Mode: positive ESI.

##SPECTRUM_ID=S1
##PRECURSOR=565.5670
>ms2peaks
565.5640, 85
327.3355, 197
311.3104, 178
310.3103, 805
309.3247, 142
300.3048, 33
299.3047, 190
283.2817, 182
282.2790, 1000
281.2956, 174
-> Ion formula probably C36H73N2O2+. This spectrum alone may not be enough to confirm it. Retention 577 s.

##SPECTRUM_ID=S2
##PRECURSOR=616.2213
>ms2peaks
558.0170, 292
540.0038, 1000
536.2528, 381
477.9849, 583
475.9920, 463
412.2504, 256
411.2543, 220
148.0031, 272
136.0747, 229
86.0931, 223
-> The ion is C26H43NNaO10S2+. This scan alone may not settle the call. Some main peaks are unassigned, so the spectrum may be mixed. Retention 230 s.

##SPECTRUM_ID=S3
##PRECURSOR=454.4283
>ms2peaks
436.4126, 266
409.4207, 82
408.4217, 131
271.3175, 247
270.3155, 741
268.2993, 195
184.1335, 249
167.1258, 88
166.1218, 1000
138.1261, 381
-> Neutral losses: CH2O2 to 408.4217. By mass alone: 166.1218 C10H16NO+. No confident formula. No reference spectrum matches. Retention 553 s.

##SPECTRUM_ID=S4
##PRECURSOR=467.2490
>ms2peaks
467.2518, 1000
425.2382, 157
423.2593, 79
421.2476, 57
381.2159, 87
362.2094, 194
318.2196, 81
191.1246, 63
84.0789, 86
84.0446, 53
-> By mass alone: 84.0446 C4H6NO+. No confident formula. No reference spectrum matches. Retention 151 s.

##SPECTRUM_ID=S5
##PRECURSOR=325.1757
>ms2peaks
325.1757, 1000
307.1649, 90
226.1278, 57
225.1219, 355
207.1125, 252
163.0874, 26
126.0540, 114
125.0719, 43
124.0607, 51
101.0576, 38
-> Ion formula probably C16H25N2O5+. This spectrum alone may not be enough to confirm it. Retention 167 s.
Fragment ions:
- 325.1757 C16H25N2O5+ (precursor)
- 307.1649 C16H23N2O4+
- 225.1219 C11H17N2O3+
- 207.1125 C11H15N2O2+
- 126.0540 C6H8NO2+
- 124.0607 C3H10NO4+

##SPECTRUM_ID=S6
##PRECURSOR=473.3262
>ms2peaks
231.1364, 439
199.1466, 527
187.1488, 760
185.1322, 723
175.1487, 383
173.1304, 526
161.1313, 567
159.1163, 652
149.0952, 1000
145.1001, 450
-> C29H45O5+; most likely C29H44O5 as [M+H]+. No structure assigned. Retention 310 s.
Fragment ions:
- 231.1364 C15H19O2+
- 199.1466 C15H19+
- 185.1322 C14H17+
- 161.1313 C12H17+
- 159.1163 C12H15+
- 149.0952 C10H13O+
- 145.1001 C11H13+

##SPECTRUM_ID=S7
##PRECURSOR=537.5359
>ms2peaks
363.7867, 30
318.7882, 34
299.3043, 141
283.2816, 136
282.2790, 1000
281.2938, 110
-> Ion formula probably C34H69N2O2+. This scan alone may not settle the call. Retention 682 s.

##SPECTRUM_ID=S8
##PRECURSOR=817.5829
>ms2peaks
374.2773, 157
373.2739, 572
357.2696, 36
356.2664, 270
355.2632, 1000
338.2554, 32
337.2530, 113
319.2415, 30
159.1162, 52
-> The ion is C48H81O10+. This scan alone may not settle the call. Retention 289 s.

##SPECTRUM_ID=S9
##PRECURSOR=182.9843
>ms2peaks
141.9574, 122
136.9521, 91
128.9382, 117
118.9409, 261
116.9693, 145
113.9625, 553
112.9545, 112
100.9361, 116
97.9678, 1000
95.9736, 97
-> Reads as inorganic or metal-containing ion. Retention 741 s.

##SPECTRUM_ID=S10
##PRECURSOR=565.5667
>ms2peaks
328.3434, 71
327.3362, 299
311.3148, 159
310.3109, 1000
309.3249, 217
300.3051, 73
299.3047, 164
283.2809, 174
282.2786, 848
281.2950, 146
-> The ion is C36H73N2O2+. Class: Fatty Acyls. Retention 575 s.
Fragment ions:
- 327.3362 C20H43N2O+
- 309.3249 C20H41N2+
- 299.3047 C18H39N2O+
- 282.2786 C18H36NO+

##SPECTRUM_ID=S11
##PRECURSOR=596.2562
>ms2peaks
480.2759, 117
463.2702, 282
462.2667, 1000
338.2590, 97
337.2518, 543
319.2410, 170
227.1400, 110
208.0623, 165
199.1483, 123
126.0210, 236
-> [M+H]+ of C26H45NO10S2; a weak lead is 3-Sulfocholyltaurine, CC(CCC(=O)NCCS(=O)(=O)O)C1CCC2C3C(O)CC4CC(OS(=O)(=O)O)CCC4(C)C3CC(O)C12C or something close to it. Class: Steroids and steroid derivatives. Retention 237 s.
Structure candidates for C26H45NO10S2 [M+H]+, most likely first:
- 3-Sulfocholyltaurine, CC(CCC(=O)NCCS(=O)(=O)O)C1CCC2C3C(O)CC4CC(OS(=O)(=O)O)CCC4(C)C3CC(O)C12C, p=40%
- CC(CCC(=O)NCCS(=O)(=O)O)C1CCC2C3C(OS(=O)(=O)O)CC4CC(O)CCC4(C)C3CC(O)C12C, p=13%
- CC(CCC(=O)NCCS(=O)(=O)O)C1CCC2C3C(OS(=O)(=O)O)C(O)C4CC(O)CCC4(C)C3CCC12C, p=6%
- something else, p=41%
Fragment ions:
- 480.2759 C22H42NO10+
- 337.2518 C24H33O+
- 319.2410 C24H31+
- 208.0623 C7H14NO4S+
- 126.0210 C2H8NO3S+

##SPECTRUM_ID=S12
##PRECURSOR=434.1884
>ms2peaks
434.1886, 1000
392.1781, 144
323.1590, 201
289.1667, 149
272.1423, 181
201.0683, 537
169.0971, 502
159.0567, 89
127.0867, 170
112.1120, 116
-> Ion formula probably C17H32N5O4S2+. Retention 24 s.
Fragment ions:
- 434.1886 C17H32N5O4S2+ (precursor)
- 289.1667 C12H25N4O2S+
- 169.0971 C8H13N2O2+
- 127.0867 C6H11N2O+
- 112.1120 C7H14N+

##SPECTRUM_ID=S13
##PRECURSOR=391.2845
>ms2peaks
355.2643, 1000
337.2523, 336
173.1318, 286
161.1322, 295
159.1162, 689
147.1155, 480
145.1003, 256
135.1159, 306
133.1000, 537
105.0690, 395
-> The ion is C24H39O4+. Class: Steroids and steroid derivatives. Retention 300 s.
Fragment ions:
- 173.1318 C13H17+
- 161.1322 C12H17+
- 159.1162 C12H15+
- 147.1155 C11H15+
- 145.1003 C11H13+
- 135.1159 C10H15+
- 133.1000 C10H13+
- 105.0690 C8H9+

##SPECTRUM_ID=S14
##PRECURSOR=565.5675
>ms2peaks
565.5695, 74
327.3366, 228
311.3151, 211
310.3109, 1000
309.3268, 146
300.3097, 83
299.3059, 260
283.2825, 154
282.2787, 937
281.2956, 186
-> Ion formula probably C36H73N2O2+. This spectrum alone may not be enough to confirm it. Retention 580 s.

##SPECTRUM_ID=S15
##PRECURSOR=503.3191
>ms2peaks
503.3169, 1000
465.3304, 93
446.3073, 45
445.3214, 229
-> Ion formula probably C24H48NaO9+. This scan alone may not settle the call. Retention 399 s.

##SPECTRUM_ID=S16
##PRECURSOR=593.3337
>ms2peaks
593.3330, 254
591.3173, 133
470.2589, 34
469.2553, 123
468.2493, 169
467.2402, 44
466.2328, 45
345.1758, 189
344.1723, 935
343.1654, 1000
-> C33H45N4O6+; most likely C33H44N4O6 as [M+H]+. No structure assigned. Retention 249 s.
Structure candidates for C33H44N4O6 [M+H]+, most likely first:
- CCC1=C(C)C(Cc2[nH]c(C=C3N=C(CC4NC(=O)C(C)C4CC)C(C)=C3CCC(=O)O)c(CCC(=O)O)c2C)NC1=O (in silico), p=16%
- something else, p=84%
Fragment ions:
- 593.3330 C33H45N4O6+ (precursor)
- 469.2553 C28H37O6+
- 468.2493 C31H34NO3+
- 467.2402 C28H35O6+
- 344.1723 C22H22N3O+
- 343.1654 C22H21N3O+•

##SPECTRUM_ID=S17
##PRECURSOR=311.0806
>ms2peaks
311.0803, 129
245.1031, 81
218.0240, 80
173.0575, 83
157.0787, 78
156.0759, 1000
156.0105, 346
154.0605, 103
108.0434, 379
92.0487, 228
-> [M+H]+ of C12H14N4O4S, probably Sulfadimethoxine, COc1cc(NS(=O)(=O)c2ccc(N)cc2)nc(OC)n1. Class: Benzene and substituted derivatives. Retention 236 s.
Structure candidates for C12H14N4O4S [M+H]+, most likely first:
- Sulfadimethoxine, COc1cc(NS(=O)(=O)c2ccc(N)cc2)nc(OC)n1, p=79%
- sulphamoprine, COc1cc(OC)nc(NS(=O)(=O)c2ccc(N)cc2)n1, p=9%
- Sulfadoxine, COc1ncnc(NS(=O)(=O)c2ccc(N)cc2)c1OC, p=5%
- something else, p=7%
Fragment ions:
- 311.0803 C12H15N4O4S+ (precursor)
- 156.0759 C6H10N3O2+ from *Nc1cc(OC)nc(OC)n1
- 156.0105 C6H6NO2S+ from *S(=O)(=O)c1ccc(N)cc1
- 154.0605 C6H8N3O2+ from *Nc1cc(OC)nc(OC)n1
- 108.0434 C6H6NO+
- 92.0487 C6H6N+ from *c1ccc(N)cc1

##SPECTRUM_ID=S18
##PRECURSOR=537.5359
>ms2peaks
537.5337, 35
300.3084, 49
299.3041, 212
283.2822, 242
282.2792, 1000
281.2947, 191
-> The ion is C34H69N2O2+. This scan alone may not settle the call. Retention 684 s.

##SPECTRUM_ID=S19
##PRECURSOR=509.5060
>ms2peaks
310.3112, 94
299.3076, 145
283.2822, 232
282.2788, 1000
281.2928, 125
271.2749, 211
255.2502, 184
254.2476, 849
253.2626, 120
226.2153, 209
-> [M+H]+ of C32H64N2O2; a weak lead is N-[2-(tetradecanoylamino)ethyl]hexadecanamide, CCCCCCCCCCCCCCCC(=O)NCCNC(=O)CCCCCCCCCCCCC or something close to it. Class: Fatty Acyls. Retention 637 s.
Structure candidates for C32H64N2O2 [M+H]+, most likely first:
- N-[2-(tetradecanoylamino)ethyl]hexadecanamide, CCCCCCCCCCCCCCCC(=O)NCCNC(=O)CCCCCCCCCCCCC, p=50%
- something else, p=50%
Fragment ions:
- 282.2788 C18H36NO+
- 281.2928 C18H37N2+
- 254.2476 C16H32NO+
- 253.2626 C16H33N2+
- 226.2153 C14H28NO+

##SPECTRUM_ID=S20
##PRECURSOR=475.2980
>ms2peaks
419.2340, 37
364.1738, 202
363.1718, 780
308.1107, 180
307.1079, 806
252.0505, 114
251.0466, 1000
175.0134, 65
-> C28H44O4P+; most likely C28H43O4P as [M+H]+. No structure assigned. Retention 477 s.

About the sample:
Organism or sample type: Mus musculus
Instrument: maXis
Genotype: ChAT-Cre
Treatment: control (no stimulation)
Method: C18 UHPLC maXis positive
Extract: 50% methanol
Time: post-injection day 10
Material: cecal content
Latitude and longitude as deposited: 34.15 N, 118.14 W
Dataset: Caltech - Metabolomics Mouse Gut Samples
Accession: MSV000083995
